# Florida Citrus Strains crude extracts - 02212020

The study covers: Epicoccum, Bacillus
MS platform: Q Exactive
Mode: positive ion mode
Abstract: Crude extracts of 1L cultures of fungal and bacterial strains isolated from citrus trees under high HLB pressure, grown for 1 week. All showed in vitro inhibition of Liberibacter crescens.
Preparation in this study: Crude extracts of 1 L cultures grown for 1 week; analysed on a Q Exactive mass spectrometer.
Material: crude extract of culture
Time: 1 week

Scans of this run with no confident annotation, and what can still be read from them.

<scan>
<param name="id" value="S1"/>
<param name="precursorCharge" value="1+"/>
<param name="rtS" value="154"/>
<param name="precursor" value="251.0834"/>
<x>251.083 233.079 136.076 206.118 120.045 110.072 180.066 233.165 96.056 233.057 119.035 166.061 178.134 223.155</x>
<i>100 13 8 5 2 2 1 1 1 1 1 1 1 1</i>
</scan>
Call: The ion is C10H16N2NaO2S+. Another ion of the same compound would help confirm this.

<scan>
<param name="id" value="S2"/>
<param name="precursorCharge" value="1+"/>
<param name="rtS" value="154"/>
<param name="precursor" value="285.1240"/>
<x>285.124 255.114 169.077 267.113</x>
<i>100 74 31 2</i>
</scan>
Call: Ion C16H17N2O3+, likely [M+H]+ of C16H16N2O3; structure open.
Candidates, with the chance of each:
- Cc1[nH]c(=O)ccc1-c1cc(O)cc(N2C=COC2)c1C as [M+H]+ (8%)
- CC1CN1C1=CC(=O)c2c(c(CO)c(C=CCO)n2C)C1=O as [M+H-H2O]+ (3%)
- other (89%)
Peak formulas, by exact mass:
- 169.077: C11H9N2+
- 255.114: C15H15N2O2+
- 285.124: C16H17N2O3+ (precursor)

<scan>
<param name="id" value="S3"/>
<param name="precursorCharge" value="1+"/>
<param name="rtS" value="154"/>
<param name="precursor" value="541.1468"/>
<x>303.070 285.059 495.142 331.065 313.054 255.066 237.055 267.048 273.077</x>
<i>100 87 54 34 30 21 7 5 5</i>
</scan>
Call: Precursor loses CH2O2 to 495.142.

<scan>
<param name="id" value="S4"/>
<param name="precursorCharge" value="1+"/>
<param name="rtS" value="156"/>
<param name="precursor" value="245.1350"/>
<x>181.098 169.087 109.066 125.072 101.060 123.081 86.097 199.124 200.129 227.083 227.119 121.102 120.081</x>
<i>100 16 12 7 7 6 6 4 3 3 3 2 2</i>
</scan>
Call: Unassigned.

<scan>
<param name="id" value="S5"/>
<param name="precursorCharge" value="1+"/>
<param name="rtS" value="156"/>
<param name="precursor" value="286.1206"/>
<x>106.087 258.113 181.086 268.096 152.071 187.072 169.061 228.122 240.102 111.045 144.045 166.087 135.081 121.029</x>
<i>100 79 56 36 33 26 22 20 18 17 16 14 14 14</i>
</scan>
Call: By mass alone: 152.071 C8H10NO2+, 135.081 C9H11O+, 111.045 C6H7O2+, 106.087 C4H12NO2+.

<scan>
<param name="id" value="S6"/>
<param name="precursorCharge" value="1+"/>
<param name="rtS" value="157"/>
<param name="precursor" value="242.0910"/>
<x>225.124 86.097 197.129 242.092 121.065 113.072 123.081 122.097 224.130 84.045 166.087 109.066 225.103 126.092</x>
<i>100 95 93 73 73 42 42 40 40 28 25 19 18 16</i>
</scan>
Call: Tentative composition C11H13N3NaO2+. Another ion of the same compound would help confirm this.

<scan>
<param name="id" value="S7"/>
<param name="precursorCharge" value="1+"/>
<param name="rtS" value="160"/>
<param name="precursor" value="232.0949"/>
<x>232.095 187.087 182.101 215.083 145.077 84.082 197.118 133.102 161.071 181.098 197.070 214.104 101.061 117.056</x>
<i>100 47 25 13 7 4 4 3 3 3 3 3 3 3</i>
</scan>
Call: By mass alone: 133.102 C10H13+, 117.056 C5H9O3+, 101.061 C5H9O2+, 84.082 C5H10N+.

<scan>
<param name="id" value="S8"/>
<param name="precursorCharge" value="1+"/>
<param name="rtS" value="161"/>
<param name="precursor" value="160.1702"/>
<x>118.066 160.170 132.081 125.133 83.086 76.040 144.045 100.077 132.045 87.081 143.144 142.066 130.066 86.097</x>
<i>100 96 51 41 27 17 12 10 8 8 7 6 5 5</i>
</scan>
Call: Tentative composition C9H22NO+.

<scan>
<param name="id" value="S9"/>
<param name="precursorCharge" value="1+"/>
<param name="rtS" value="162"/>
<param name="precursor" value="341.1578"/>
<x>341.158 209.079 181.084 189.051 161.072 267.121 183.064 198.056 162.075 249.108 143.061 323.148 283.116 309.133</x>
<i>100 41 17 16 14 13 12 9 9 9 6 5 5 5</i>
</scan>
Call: Ion C15H26NaO7+, likely [M+Na]+ of C15H26O7; structure open. This scan alone may not settle the call.
Peak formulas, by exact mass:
- 181.084: C8H14NaO3+
- 183.064: C7H12NaO4+
- 209.079: C9H14NaO4+
- 267.121: C12H20NaO5+
- 283.116: C12H20NaO6+
- 309.133: C14H22NaO6+
- 323.148: C15H24NaO6+
- 341.158: C15H26NaO7+ (precursor)

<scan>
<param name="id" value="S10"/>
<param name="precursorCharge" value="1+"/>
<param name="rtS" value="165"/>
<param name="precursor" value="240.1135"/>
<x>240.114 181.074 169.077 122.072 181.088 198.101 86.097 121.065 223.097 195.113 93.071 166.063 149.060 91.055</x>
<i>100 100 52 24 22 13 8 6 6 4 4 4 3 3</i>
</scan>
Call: Tentative composition C14H14N3O+. Another ion of the same compound would help confirm this.

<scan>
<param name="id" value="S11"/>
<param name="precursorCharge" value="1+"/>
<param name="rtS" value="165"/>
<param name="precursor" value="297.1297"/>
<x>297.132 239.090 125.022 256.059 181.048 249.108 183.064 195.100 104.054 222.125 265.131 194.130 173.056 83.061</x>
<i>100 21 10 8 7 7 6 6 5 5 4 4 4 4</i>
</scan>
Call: By mass alone: 83.061 C4H7N2+.

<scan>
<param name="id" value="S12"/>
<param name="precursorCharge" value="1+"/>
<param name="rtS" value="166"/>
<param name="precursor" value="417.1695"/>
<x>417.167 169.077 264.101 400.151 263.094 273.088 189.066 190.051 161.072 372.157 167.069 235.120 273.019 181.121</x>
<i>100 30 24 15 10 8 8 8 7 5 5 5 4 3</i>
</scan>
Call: Unassigned.

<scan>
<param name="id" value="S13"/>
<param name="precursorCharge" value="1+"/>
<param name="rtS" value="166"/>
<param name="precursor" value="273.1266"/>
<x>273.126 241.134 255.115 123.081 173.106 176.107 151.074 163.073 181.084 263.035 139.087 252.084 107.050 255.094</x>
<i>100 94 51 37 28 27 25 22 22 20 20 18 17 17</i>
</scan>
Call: Precursor loses H2O to 255.115. By mass alone: 139.087 C7H11N2O+, 123.081 C8H11O+, 107.050 C7H7O+.

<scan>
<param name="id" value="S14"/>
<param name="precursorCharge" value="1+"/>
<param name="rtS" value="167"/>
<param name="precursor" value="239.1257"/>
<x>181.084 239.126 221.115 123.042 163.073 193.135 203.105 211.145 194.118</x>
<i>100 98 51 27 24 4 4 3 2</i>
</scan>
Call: Ion C11H20NaO4+, likely [M+Na]+ of C11H20O4; structure open.
Peak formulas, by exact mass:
- 123.042: C5H8NaO2+
- 163.073: C8H12NaO2+
- 181.084: C8H14NaO3+
- 221.115: C11H18NaO3+
- 239.126: C11H20NaO4+ (precursor)

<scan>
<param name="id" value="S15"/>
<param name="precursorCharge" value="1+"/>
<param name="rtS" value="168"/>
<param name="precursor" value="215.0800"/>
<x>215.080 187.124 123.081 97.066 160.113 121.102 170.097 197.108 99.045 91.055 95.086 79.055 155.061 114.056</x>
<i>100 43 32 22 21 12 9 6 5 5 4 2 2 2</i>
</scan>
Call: The ion is C10H12N2NaO2+. Another ion of the same compound would help confirm this.
